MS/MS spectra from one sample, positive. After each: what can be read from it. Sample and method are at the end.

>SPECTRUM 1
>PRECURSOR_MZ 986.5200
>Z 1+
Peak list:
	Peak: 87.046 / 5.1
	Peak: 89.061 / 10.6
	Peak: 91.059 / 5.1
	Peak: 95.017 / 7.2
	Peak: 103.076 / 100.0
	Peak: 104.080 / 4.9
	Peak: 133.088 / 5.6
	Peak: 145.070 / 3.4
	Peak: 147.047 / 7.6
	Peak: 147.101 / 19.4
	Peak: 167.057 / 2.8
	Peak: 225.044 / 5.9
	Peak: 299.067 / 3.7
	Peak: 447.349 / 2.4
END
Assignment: Fragments with one fitting formula: 89.061 C4H9O2+, 87.046 C4H7O2+. No formula scored well. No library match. Observed at 595 s.

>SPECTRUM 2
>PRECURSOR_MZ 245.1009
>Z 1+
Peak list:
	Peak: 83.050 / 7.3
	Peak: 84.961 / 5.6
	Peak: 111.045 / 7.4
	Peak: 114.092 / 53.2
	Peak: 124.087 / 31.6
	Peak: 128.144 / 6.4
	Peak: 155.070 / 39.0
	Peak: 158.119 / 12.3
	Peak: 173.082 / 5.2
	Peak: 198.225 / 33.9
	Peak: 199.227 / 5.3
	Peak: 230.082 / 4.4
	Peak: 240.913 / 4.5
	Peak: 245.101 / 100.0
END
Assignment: Fragments with one fitting formula: 83.050 C5H7O+. No formula scored well. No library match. Observed at 200 s.

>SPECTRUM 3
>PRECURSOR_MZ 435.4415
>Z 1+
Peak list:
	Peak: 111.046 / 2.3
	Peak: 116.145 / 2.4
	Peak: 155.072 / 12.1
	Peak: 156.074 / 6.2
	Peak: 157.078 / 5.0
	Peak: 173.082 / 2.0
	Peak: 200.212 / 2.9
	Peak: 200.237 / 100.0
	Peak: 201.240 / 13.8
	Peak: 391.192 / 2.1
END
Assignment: Tentative formulas, best first: C27H55N4+ 0.19. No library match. Observed at 255 s.

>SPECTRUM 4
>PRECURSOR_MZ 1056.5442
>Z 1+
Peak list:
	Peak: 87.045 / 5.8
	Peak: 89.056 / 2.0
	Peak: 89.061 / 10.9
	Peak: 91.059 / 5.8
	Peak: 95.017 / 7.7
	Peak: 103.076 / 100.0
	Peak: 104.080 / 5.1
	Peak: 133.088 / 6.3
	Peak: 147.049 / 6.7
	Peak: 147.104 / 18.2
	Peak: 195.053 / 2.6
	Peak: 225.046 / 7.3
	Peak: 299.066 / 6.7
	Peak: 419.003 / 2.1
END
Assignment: Fragments with one fitting formula: 89.061 C4H9O2+, 87.045 C4H7O2+. No formula scored well. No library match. Observed at 623 s.

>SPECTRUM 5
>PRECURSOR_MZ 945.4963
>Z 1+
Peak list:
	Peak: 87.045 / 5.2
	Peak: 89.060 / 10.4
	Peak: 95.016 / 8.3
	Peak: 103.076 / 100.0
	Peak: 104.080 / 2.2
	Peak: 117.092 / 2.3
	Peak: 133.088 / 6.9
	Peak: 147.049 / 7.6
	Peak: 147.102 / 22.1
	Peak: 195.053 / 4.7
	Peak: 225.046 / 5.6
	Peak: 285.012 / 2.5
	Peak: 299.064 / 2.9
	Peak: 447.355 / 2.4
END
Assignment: Fragments with one fitting formula: 89.060 C4H9O2+, 87.045 C4H7O2+. No formula scored well. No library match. Observed at 624 s.

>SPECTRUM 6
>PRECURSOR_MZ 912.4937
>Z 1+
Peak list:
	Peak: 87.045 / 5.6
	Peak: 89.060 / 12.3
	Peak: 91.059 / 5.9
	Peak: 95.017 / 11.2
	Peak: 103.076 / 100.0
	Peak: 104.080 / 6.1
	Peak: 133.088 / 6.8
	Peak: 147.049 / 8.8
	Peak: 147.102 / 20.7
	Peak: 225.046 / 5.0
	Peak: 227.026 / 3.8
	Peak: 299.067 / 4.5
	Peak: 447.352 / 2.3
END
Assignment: Fragments with one fitting formula: 89.060 C4H9O2+, 87.045 C4H7O2+. No formula scored well. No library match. Observed at 600 s.

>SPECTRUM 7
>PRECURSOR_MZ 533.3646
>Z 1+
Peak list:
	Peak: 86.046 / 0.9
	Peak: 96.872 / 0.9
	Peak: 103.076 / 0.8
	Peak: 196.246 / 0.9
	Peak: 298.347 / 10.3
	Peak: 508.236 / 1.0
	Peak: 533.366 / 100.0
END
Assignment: Ion formula C26H54NaO9+; adduct and structure open. Another ion of the same compound would help confirm this. Observed at 364 s.

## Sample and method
Instrument: Q Exactive
Preparation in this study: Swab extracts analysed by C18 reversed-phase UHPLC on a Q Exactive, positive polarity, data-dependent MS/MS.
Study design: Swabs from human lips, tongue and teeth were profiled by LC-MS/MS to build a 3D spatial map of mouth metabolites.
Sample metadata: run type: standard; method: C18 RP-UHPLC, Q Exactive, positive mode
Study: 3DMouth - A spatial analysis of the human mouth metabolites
